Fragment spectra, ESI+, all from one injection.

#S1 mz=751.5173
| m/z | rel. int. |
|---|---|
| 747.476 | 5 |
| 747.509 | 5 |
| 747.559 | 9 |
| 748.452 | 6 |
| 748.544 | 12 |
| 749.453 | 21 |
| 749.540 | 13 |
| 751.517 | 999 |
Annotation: Tentative composition C37H76NaO13+. Another ion of the same compound would help confirm this. Elutes at 6.6 min.

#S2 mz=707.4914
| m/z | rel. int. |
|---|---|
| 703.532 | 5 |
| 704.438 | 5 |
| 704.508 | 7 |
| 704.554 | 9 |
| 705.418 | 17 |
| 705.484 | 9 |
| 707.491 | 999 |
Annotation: Tentative composition C35H72NaO12+. Another ion of the same compound would help confirm this. Elutes at 6.6 min.

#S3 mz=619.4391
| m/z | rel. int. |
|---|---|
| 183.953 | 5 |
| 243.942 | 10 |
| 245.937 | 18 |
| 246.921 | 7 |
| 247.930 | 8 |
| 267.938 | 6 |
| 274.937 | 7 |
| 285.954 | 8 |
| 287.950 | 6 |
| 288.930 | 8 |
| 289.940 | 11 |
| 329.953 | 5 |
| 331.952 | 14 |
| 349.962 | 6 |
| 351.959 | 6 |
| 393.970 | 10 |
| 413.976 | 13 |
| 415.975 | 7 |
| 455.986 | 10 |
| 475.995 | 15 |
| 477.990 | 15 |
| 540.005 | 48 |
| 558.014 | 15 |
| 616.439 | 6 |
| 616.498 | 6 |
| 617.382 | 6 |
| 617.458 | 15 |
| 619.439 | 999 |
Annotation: Ion formula C31H64NaO10+; adduct and structure open. Another ion of the same compound would help confirm this. Elutes at 6.6 min.

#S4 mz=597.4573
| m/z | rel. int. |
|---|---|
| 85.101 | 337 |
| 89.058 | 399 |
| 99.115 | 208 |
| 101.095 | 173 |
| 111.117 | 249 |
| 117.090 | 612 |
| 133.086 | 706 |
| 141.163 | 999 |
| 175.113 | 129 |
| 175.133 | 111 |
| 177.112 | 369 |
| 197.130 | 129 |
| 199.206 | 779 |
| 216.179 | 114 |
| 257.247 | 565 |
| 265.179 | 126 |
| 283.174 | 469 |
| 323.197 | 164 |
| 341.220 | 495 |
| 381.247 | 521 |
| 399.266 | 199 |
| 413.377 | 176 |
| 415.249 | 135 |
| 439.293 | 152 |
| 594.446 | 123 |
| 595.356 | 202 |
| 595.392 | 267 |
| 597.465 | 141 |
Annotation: Tentatively CCCCCCCCCCOCC(C)OCC(C)OCC(C)OCCOCCOCCOCCOCCOCCO or a related isomer (C31H64O10, [M+H]+). Elutes at 6.6 min.
Annotated peaks: 85.101 C6H13+ | 111.117 C8H15+ | 117.090 C6H13O2+ | 133.086 C6H13O3+ | 141.163 C10H21+ | 175.133 C9H19O3+ | 177.112 C8H17O4+ | 199.206 C13H27O+ | 257.247 C16H33O2+ | 265.179 C16H25O3+ | 283.174 C12H27O7+ | 381.247 C18H37O8+
Structure candidates for C31H64O10 [M+H]+, most likely first: CCCCCCCCCCOCC(C)OCC(C)OCC(C)OCCOCCOCCOCCOCCOCCO, p=69% | not listed, p=31%

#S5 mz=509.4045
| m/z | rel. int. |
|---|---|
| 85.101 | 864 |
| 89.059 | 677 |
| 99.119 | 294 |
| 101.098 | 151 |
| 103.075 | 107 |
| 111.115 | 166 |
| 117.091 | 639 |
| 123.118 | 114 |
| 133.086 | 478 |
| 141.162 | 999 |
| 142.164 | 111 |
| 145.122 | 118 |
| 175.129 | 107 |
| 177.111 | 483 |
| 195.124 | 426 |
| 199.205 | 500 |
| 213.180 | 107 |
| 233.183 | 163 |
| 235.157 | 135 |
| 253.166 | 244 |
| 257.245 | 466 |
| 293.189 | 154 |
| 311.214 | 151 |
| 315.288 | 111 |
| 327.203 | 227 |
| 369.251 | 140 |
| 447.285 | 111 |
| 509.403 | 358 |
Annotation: Tentative composition C27H57O8+. A better scan would help confirm this. Elutes at 6.7 min.

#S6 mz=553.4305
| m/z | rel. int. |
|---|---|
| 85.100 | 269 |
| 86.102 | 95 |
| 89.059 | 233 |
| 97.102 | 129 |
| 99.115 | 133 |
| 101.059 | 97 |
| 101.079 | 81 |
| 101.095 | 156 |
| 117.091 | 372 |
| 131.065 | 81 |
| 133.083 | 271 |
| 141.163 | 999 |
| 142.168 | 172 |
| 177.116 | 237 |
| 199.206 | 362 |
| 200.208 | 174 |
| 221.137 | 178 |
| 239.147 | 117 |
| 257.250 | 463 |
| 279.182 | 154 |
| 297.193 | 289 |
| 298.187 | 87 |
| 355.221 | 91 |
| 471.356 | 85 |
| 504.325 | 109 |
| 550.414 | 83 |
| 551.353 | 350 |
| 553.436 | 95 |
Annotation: Tentative composition C29H61O9+. A better scan would help confirm this. Elutes at 6.7 min.

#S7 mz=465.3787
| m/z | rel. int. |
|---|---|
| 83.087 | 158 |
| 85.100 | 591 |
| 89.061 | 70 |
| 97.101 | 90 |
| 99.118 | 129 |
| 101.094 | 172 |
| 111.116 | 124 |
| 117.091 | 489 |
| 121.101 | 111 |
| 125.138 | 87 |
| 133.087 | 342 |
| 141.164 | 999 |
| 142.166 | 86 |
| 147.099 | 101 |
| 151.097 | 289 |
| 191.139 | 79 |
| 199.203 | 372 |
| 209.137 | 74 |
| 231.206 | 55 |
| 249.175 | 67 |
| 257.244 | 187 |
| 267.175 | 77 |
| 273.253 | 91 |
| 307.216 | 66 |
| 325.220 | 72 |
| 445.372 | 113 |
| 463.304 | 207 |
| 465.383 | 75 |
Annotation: Ion C25H53O7+, likely [M+H]+ of C25H52O7; structure open. A better scan would help confirm this. Elutes at 6.7 min.
Annotated peaks: 85.100 C6H13+ | 97.101 C7H13+ | 111.116 C8H15+ | 117.091 C6H13O2+ | 121.101 C9H13+ | 141.164 C10H21+ | 151.097 C6H15O4+ | 465.383 C25H53O7+ (precursor)
Structure candidates for C25H52O7 [M+H]+, most likely first: CCCCCCCCCCCCCOCCOCCOCCOCCOCCOCCO, p=31% | CCCCCCC(CCCCC)COCCOCCOCCOCCOCCOCCO, p=3% | CCCCCCCC(CCCCC)OCCOCCOCCOCCOCCOCCO, p=3% | not listed, p=63%

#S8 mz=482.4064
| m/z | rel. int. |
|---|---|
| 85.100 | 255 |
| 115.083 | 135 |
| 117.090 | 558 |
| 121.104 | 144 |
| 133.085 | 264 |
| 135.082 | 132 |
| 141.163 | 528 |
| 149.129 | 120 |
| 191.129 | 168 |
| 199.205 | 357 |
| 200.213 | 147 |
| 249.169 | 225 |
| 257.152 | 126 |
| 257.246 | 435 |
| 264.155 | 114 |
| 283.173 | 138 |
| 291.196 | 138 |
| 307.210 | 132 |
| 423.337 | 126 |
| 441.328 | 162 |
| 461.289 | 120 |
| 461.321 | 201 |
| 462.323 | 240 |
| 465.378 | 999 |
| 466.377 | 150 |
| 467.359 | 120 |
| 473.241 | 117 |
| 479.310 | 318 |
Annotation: Tentative composition C25H56NO7+. Another ion of the same compound would help confirm this. Elutes at 6.7 min.
